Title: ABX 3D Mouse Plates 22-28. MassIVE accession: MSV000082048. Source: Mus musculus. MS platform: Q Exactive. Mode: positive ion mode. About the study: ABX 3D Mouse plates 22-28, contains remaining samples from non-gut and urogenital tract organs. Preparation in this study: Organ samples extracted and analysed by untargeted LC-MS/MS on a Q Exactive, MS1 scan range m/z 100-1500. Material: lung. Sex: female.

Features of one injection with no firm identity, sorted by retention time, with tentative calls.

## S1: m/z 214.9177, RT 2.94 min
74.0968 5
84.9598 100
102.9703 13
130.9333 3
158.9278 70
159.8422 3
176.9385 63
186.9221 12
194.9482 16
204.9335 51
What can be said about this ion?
Likely inorganic or metal-containing ion.

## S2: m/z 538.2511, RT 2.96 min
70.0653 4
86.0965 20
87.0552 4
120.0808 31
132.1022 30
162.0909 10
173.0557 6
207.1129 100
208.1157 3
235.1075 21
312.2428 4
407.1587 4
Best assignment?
Ion C24H36N5O9+, likely [M+H]+ of C24H35N5O9; structure open.
Peak formulas, by exact mass: 86.0965 C5H12N+ | 87.0552 C3H7N2O+ | 120.0808 C8H10N+ | 132.1022 C6H14NO2+ | 162.0909 C10H12NO+ | 173.0557 C6H9N2O4+ | 207.1129 C11H15N2O2+ | 235.1075 C12H15N2O3+

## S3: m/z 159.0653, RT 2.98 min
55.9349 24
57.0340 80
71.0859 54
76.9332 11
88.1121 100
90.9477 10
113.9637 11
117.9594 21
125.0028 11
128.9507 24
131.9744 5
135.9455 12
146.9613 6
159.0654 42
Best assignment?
Ion formula probably C7H11O4+.
